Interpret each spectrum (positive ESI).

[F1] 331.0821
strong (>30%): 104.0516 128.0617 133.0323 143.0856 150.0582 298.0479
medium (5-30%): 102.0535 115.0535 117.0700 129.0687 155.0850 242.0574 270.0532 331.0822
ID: Fragments with one fitting formula: 102.0535 C4H8NO2+. Tentative formulas, best first: C8H20N4O6PS+ (score 0.19, explains 97%). Eluted at 8.4 min.

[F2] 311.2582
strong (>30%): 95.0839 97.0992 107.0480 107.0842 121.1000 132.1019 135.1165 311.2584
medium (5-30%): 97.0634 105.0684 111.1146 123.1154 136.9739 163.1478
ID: Tentative composition C19H35O3+. Eluted at 10.5 min.
Peak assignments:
  95.0839 = C7H11+
  97.0634 = C6H9O+
  97.0992 = C7H13+
  105.0684 = C8H9+
  107.0480 = C7H7O+
  107.0842 = C8H11+
  111.1146 = C8H15+
  121.1000 = C9H13+
  123.1154 = C9H15+
  135.1165 = C10H15+
  163.1478 = C12H19+
  311.2584 = precursor

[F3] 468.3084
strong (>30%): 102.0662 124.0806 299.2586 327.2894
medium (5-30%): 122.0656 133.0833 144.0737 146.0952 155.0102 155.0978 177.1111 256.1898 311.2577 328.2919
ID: Ion formula C22H47NO7P+; adduct and structure open. Class: Glycerophospholipids. This scan alone may not settle the call. Eluted at 10.9 min.
Peak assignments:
  133.0833 = C6H13O3+
  146.0952 = C10H12N+
  177.1111 = C8H17O4+
  256.1898 = C14H26NO3+
  311.2577 = C19H35O3+
  327.2894 = C20H39O3+

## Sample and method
Organism or sample type: Photorhabdus or Xenorhabdus
Acquired on: impact
Preparation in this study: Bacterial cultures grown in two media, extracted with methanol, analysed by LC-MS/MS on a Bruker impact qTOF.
Extract: methanol
Method: Bruker impact qTOF LC-MS/MS
Material: bacterial culture extract
Project: PhotoXeno Thai screen
Tags: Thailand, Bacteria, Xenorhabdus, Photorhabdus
